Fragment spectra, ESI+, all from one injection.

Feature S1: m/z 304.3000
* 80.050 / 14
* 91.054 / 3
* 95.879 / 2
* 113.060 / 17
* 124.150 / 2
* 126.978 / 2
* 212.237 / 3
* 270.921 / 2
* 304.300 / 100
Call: Ion formula probably C21H38N+. tR 363 s.

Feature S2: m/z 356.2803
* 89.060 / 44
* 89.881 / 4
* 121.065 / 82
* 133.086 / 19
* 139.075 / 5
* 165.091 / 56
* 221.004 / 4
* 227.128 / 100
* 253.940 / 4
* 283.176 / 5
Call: [M+NH4]+ of C20H34O4; a weak lead is CC(C)(C)CC(C)(C)c1ccc(OCCOCCOCCO)cc1 or something close to it. tR 362 s.
Structure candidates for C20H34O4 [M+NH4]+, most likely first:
0.37 CC(C)(C)CC(C)(C)c1ccc(OCCOCCOCCO)cc1
0.06 CCCCCC(C)(C)c1ccc(OCCOCCOCCO)cc1
0.57 none of these
Peaks:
121.065 = C8H9O+
139.075 = C8H11O2+
165.091 = C10H13O2+ loss of C10H25NO2
227.128 = C12H19O4+ loss of C8H19N

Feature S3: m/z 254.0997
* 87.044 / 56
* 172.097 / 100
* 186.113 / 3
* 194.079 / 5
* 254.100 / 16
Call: [M+Na]+ of C10H17NO5; best candidate, uncertain: 2-[acetyl(2-acetyloxyethyl)amino]ethyl acetate, CC(=O)OCCN(CCOC(C)=O)C(C)=O. Class: Carboxylic acids and derivatives. tR 355 s.
Structure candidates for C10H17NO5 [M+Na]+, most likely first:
0.65 2-[acetyl(2-acetyloxyethyl)amino]ethyl acetate, CC(=O)OCCN(CCOC(C)=O)C(C)=O
0.35 none of these
Peaks:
87.044 = C4H7O2+ loss of C6H10NNaO3
172.097 = C8H14NO3+ loss of C2H3NaO2
194.079 = C8H13NNaO3+ loss of C2H4O2
254.100 = C10H17NNaO5+ (precursor)

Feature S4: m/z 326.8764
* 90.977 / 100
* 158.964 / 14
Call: Likely inorganic or metal-containing ion. tR 366 s.

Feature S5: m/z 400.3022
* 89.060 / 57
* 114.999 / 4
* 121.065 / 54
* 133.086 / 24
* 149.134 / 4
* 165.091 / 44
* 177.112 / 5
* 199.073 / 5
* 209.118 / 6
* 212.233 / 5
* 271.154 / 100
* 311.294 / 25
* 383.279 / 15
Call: [M+NH4]+ of C22H38O5; best candidate, uncertain: Triton X-45(n=4), CC(C)(C)CC(C)(C)c1ccc(OCCOCCOCCOCCO)cc1. Class: Benzene and substituted derivatives. tR 352 s.
Structure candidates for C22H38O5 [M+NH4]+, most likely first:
0.52 Triton X-45(n=4), CC(C)(C)CC(C)(C)c1ccc(OCCOCCOCCOCCO)cc1
0.48 none of these
Peaks:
121.065 = C8H9O+
149.134 = C11H17+
165.091 = C10H13O2+
209.118 = C12H17O3+ loss of C10H25NO2
271.154 = C14H23O5+ loss of C8H19N
311.294 = C20H39O2+ loss of C2H3NO3
383.279 = C22H39O5+ loss of NH3

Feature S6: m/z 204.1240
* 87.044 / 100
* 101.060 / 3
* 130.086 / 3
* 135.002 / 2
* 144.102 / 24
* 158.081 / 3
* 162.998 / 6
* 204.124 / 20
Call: Ion formula probably C9H18NO4+. tR 365 s.
Peaks:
87.044 = C4H7O2+ loss of C5H11NO2
144.102 = C7H14NO2+ loss of C2H4O2
204.124 = C9H18NO4+ (precursor)

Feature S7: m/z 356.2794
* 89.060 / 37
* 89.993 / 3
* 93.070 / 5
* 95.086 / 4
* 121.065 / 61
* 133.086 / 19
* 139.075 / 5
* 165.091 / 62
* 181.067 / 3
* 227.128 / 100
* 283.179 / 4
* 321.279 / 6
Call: [M+NH4]+ of C20H34O4; a weak lead is CC(C)(C)CC(C)(C)c1ccc(OCCOCCOCCO)cc1 or something close to it. tR 356 s.
Structure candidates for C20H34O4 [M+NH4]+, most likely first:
0.37 CC(C)(C)CC(C)(C)c1ccc(OCCOCCOCCO)cc1
0.06 CCCCCC(C)(C)c1ccc(OCCOCCOCCO)cc1
0.57 none of these
Peaks:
93.070 = C7H9+
121.065 = C8H9O+
139.075 = C8H11O2+
165.091 = C10H13O2+ loss of C10H25NO2
227.128 = C12H19O4+ loss of C8H19N

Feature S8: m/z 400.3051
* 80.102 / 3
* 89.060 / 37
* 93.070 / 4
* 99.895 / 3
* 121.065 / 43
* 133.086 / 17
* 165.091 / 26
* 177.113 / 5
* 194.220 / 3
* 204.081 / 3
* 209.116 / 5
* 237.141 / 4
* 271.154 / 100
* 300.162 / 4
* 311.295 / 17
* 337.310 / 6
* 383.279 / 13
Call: Likely Triton X-45(n=4), CC(C)(C)CC(C)(C)c1ccc(OCCOCCOCCOCCO)cc1 (C22H38O5, [M+NH4]+). Class: Benzene and substituted derivatives. A better scan would help confirm this. tR 360 s.
Structure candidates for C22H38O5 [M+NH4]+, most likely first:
0.74 Triton X-45(n=4), CC(C)(C)CC(C)(C)c1ccc(OCCOCCOCCOCCO)cc1
0.26 none of these
Peaks:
121.065 = C8H9O+
165.091 = C10H13O2+
209.116 = C12H17O3+ loss of C10H25NO2
271.154 = C14H23O5+ loss of C8H19N
311.295 = C20H39O2+ loss of C2H3NO3
383.279 = C22H39O5+ loss of NH3

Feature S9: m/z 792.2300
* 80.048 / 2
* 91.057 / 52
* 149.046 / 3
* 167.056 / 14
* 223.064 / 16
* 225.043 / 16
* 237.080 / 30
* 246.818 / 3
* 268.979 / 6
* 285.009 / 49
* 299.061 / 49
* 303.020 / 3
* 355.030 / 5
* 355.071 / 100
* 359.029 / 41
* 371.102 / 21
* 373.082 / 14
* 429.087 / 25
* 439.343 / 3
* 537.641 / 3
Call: Likely siloxane background ion. tR 365 s.

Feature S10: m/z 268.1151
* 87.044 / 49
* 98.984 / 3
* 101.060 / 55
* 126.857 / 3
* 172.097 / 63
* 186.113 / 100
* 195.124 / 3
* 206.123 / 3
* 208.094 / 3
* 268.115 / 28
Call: C11H19NNaO5+; most likely C11H19NO5 as [M+Na]+. No structure assigned. Class: Carboxylic acids and derivatives. This ion alone may not settle the call. tR 355 s.
Peaks:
87.044 = C4H7O2+ loss of C7H12NNaO3
101.060 = C5H9O2+ loss of C6H10NNaO3
172.097 = C8H14NO3+ loss of C3H5NaO2
186.113 = C9H16NO3+ loss of C2H3NaO2
268.115 = C11H19NNaO5+ (precursor)

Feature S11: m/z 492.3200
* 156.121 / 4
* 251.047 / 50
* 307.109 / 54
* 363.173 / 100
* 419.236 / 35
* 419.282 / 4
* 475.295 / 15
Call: [M+NH4]+ of C28H43O4P; best candidate, uncertain: bis(2,4-ditert-butylphenyl) hydrogen phosphate, CC(C)(C)c1ccc(OP(=O)(O)Oc2ccc(C(C)(C)C)cc2C(C)(C)C)c(C(C)(C)C)c1. Class: Organic phosphoric acids and derivatives. tR 360 s.
Structure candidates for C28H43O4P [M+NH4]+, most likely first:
0.63 bis(2,4-ditert-butylphenyl) hydrogen phosphate, CC(C)(C)c1ccc(OP(=O)(O)Oc2ccc(C(C)(C)C)cc2C(C)(C)C)c(C(C)(C)C)c1
0.04 bis(2,6-ditert-butylphenyl) hydrogen phosphate, CC(C)(C)c1cccc(C(C)(C)C)c1OP(=O)(O)Oc1c(C(C)(C)C)cccc1C(C)(C)C
0.03 bis(3,5-ditert-butylphenyl) hydrogen phosphate, CC(C)(C)c1cc(OP(=O)(O)Oc2cc(C(C)(C)C)cc(C(C)(C)C)c2)cc(C(C)(C)C)c1
0.30 none of these
Peaks:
251.047 = C12H12O4P+
307.109 = C16H20O4P+ loss of C12H27N
363.173 = C20H28O4P+ loss of C8H19N
419.236 = C24H36O4P+ loss of C4H11N
475.295 = C28H44O4P+ loss of NH3

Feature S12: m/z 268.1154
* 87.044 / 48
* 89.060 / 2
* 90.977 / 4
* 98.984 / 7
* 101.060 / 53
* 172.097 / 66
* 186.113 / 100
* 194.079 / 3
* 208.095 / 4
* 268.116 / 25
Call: C11H19NNaO5+; most likely C11H19NO5 as [M+Na]+. No structure assigned. Class: Carboxylic acids and derivatives. This ion alone may not settle the call. tR 361 s.
Peaks:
87.044 = C4H7O2+ loss of C7H12NNaO3
101.060 = C5H9O2+ loss of C6H10NNaO3
172.097 = C8H14NO3+ loss of C3H5NaO2
186.113 = C9H16NO3+ loss of C2H3NaO2
208.095 = C9H15NNaO3+ loss of C2H4O2
268.116 = C11H19NNaO5+ (precursor)

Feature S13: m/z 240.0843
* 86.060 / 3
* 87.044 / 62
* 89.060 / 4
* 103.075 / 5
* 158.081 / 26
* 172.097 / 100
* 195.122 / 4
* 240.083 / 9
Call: Small ions: 87.044 C4H7O2+. Tentative formulas, best first: C11H14NO5+ (93% of fragment height). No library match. tR 362 s.

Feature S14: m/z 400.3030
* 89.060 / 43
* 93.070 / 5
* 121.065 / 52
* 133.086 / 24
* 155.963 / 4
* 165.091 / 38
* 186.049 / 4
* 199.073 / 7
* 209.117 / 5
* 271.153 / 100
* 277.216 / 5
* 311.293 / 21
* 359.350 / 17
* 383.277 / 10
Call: [M+NH4]+ of C22H38O5; best candidate, uncertain: Triton X-45(n=4), CC(C)(C)CC(C)(C)c1ccc(OCCOCCOCCOCCO)cc1. Class: Benzene and substituted derivatives. tR 357 s.
Structure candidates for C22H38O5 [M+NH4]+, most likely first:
0.52 Triton X-45(n=4), CC(C)(C)CC(C)(C)c1ccc(OCCOCCOCCOCCO)cc1
0.48 none of these
Peaks:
93.070 = C7H9+
121.065 = C8H9O+
165.091 = C10H13O2+
209.117 = C12H17O3+ loss of C10H25NO2
271.153 = C14H23O5+ loss of C8H19N
311.293 = C20H39O2+ loss of C2H3NO3
383.277 = C22H39O5+ loss of NH3

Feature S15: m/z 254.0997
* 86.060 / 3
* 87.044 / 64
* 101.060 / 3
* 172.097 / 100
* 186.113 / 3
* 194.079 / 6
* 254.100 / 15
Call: [M+Na]+ of C10H17NO5; best candidate, uncertain: 2-[acetyl(2-acetyloxyethyl)amino]ethyl acetate, CC(=O)OCCN(CCOC(C)=O)C(C)=O. Class: Carboxylic acids and derivatives. tR 361 s.
Structure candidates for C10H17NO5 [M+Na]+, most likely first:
0.65 2-[acetyl(2-acetyloxyethyl)amino]ethyl acetate, CC(=O)OCCN(CCOC(C)=O)C(C)=O
0.35 none of these
Peaks:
87.044 = C4H7O2+ loss of C6H10NNaO3
172.097 = C8H14NO3+ loss of C2H3NaO2
194.079 = C8H13NNaO3+ loss of C2H4O2
254.100 = C10H17NNaO5+ (precursor)

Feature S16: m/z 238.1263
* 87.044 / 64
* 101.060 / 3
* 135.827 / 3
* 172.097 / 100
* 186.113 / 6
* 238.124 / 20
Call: Small ions: 87.044 C4H7O2+. Tentative formulas, best first: C9H20NO6+ (93% of fragment height). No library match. tR 352 s.

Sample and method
Instrument: Q-Exactive
Sample metadata: run type: blank
Study: Methylobacter Natural Product Discovery
